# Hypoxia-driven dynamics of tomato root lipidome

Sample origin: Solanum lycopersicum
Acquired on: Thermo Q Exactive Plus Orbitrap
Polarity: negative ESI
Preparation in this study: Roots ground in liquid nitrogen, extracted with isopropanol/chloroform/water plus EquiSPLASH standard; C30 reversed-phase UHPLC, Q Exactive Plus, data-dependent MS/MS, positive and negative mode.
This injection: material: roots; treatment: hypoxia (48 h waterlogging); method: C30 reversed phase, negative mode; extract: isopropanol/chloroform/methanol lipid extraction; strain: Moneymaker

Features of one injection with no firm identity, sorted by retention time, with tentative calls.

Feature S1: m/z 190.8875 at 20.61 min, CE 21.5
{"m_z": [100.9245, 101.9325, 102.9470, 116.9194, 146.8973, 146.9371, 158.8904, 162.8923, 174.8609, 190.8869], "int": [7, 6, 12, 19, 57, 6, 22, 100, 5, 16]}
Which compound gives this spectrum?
Likely inorganic or metal-containing ion. (p = 0.80) The spectrum may be mixed.

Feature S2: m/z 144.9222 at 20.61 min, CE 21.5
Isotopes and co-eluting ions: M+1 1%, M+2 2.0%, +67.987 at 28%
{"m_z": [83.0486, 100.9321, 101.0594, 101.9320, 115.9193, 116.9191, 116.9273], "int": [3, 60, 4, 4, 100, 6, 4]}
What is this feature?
Likely inorganic or metal-containing ion. (p = 0.80)

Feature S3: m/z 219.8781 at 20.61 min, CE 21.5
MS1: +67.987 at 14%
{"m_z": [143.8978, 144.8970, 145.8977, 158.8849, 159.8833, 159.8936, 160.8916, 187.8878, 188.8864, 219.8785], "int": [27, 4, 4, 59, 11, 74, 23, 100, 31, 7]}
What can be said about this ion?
Likely inorganic or metal-containing ion. (p = 0.80)

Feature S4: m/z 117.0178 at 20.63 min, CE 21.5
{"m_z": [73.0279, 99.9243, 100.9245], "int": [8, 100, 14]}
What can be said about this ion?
Likely inorganic or metal-containing ion. (p = 0.80) The spectrum may be mixed.

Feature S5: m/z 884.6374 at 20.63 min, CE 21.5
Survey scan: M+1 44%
{"m_z": [65.9083, 93.9277, 279.2327, 353.3426, 510.7071, 733.5194, 884.6399], "int": [7, 7, 100, 32, 8, 9, 87], "annotation": ["", "", "C18H31O2-", "C23H45O2-", "", "", "C49H91NO10P- (precursor)"]}
Identity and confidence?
Likely the lipid PS 43:2 (C49H92NO10P, [M-H]-). This scan alone may not settle the call. (p = 0.80)

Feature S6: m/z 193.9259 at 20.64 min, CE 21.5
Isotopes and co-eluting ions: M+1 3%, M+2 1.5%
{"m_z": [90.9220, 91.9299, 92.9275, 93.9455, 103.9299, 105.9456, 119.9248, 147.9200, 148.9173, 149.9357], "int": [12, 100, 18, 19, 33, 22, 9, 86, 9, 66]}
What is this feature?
Likely inorganic or metal-containing ion. (p = 0.80)

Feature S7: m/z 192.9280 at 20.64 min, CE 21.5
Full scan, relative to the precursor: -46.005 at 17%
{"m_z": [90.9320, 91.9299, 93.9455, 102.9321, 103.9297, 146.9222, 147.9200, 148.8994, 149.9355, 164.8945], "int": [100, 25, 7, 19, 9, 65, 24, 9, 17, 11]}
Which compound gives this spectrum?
Likely inorganic or metal-containing ion. (p = 0.80)

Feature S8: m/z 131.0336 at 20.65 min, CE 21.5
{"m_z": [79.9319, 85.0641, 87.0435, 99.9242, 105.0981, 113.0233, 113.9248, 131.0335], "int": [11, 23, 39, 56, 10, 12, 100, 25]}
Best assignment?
Mass differences fit CO2 to 87.0435. The spectrum may be mixed.

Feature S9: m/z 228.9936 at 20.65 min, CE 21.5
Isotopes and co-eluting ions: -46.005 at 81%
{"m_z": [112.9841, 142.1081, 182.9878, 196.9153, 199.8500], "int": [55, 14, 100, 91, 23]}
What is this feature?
Tentative composition C4H3F6O4-. This ion alone may not settle the call.

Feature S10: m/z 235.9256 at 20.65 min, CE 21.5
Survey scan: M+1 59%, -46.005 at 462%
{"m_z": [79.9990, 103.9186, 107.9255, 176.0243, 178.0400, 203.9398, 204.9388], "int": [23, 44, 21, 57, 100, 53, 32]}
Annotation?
Likely inorganic or metal-containing ion. This scan alone may not settle the call. (p = 0.78)

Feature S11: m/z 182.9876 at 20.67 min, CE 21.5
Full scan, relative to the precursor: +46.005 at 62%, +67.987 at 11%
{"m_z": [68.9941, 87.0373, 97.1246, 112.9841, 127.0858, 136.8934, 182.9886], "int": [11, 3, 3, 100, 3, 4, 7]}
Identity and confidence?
Likely inorganic or metal-containing ion. (p = 0.80)

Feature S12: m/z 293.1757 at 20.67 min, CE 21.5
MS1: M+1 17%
{"m_z": [63.0597, 75.9758, 112.9835, 120.0905, 221.1542, 236.1051, 260.8778, 293.1764], "int": [10, 10, 14, 10, 56, 100, 39, 54], "annotation": ["", "", "", "", "C14H21O2- loss of C3H4O2", "C13H16O4-•", "", "C17H25O4- (precursor)"]}
Which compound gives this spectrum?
The ion is C17H25O4-. This scan alone may not settle the call. (p = 0.94)

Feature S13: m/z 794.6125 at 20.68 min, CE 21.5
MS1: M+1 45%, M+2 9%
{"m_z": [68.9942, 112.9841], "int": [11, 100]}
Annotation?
Tentative composition C44H85NNaO9-. This ion alone may not settle the call. Much of the strong signal is not assigned to this ion.

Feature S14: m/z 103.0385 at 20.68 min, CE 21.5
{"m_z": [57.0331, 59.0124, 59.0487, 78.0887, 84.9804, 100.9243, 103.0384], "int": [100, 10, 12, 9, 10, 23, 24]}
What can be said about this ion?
Mass differences fit CO2 to 59.0487, CH2O2 to 57.0331.

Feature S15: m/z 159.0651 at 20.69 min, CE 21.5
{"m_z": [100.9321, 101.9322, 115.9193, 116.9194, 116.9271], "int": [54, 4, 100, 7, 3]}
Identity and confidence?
Likely inorganic or metal-containing ion. (p = 0.80) The spectrum may be mixed.

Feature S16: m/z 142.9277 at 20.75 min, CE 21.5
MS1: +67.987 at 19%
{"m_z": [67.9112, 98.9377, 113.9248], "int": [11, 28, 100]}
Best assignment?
Likely inorganic or metal-containing ion. This scan alone may not settle the call. (p = 0.78)

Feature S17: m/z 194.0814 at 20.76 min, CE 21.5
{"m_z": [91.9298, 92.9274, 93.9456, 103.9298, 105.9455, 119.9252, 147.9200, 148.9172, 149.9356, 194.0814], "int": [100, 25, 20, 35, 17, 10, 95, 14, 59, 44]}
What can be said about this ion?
Likely inorganic or metal-containing ion. (p = 0.80) The spectrum may be mixed.

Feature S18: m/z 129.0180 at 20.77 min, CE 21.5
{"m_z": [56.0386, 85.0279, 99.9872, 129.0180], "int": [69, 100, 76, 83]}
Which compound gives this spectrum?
Likely inorganic or metal-containing ion. This scan alone may not settle the call. (p = 0.78) The spectrum may be mixed.

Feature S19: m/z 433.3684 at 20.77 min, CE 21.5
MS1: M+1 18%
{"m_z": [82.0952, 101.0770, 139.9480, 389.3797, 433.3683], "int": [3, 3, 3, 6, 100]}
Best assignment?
Tentative composition C28H49O3-.

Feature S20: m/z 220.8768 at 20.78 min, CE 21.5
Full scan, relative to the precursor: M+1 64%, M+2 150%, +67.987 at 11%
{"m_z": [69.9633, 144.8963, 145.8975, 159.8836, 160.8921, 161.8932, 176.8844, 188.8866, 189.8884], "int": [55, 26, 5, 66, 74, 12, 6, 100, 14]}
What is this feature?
Likely inorganic or metal-containing ion. (p = 0.80)

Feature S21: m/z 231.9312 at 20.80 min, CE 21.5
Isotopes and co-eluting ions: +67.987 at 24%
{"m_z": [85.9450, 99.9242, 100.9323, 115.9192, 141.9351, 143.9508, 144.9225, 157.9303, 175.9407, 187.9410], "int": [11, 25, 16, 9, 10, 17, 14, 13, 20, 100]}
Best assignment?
Likely inorganic or metal-containing ion. (p = 0.80)

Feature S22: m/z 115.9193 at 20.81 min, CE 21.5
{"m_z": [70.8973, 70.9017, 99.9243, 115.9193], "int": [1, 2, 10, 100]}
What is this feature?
Likely inorganic or metal-containing ion. This scan alone may not settle the call. (p = 0.78)

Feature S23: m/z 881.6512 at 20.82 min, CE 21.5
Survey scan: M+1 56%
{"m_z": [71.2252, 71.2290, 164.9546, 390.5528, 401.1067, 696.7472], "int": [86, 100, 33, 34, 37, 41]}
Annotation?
Tentative composition C54H89O9-. This scan alone may not settle the call. Much of the strong signal is not assigned to this ion.

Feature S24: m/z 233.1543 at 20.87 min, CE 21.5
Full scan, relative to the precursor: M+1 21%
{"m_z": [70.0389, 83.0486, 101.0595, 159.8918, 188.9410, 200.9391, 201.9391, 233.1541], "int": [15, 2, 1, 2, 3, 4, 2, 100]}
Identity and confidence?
Likely inorganic or metal-containing ion. This scan alone may not settle the call. (p = 0.78)

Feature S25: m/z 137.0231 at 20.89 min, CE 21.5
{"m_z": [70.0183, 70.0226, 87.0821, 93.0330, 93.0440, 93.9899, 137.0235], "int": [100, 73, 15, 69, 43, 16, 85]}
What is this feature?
Likely inorganic or metal-containing ion. This scan alone may not settle the call. (p = 0.78)

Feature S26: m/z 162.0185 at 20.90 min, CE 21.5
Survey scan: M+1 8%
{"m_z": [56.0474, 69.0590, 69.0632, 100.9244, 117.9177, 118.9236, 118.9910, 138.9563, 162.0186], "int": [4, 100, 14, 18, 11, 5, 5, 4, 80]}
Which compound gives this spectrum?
Likely inorganic or metal-containing ion. This scan alone may not settle the call. (p = 0.78)

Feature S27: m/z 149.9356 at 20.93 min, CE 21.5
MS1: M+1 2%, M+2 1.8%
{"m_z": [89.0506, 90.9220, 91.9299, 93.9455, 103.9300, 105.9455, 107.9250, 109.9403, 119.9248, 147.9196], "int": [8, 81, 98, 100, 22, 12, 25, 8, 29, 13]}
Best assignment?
Likely inorganic or metal-containing ion. (p = 0.80)

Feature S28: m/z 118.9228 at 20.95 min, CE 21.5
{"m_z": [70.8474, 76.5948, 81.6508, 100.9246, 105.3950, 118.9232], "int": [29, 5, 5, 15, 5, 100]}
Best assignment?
Likely inorganic or metal-containing ion. This scan alone may not settle the call. (p = 0.78) The spectrum may be mixed.

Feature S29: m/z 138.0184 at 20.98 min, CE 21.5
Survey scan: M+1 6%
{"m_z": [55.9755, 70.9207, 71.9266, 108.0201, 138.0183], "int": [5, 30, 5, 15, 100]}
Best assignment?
Likely inorganic or metal-containing ion. (p = 0.65)

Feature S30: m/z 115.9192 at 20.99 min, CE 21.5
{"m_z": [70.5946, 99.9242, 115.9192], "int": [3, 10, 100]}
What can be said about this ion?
Likely inorganic or metal-containing ion. This scan alone may not settle the call. (p = 0.78)

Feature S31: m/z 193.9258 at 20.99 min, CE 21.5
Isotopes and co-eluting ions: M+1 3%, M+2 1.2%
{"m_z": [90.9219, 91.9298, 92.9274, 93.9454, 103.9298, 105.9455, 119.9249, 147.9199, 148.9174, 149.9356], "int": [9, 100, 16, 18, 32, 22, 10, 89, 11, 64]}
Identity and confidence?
Likely inorganic or metal-containing ion. (p = 0.80)

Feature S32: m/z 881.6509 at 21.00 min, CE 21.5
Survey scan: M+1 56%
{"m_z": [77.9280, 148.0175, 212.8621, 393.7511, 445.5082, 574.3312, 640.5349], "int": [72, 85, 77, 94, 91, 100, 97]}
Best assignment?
Tentative composition C54H89O9-. This scan alone may not settle the call. Much of the strong signal is not assigned to this ion.

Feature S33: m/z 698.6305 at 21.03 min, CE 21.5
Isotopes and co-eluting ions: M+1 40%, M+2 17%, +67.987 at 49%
{"m_z": [71.0157, 288.2719, 288.7181, 339.3264, 394.3666, 485.7105, 546.1025, 562.6411, 634.6312, 652.6245], "int": [19, 3, 3, 6, 4, 3, 4, 3, 3, 100], "annotation": ["", "", "", "C22H43O2-", "", "", "", "", "", "C41H82NO4- loss of CH2O2"]}
What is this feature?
The ion is C42H84NO6-. This scan alone may not settle the call. (p = 0.97)

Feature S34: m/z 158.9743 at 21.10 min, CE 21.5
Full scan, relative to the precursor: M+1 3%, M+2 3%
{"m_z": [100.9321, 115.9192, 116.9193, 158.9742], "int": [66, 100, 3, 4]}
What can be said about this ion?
Likely inorganic or metal-containing ion. (p = 0.80)
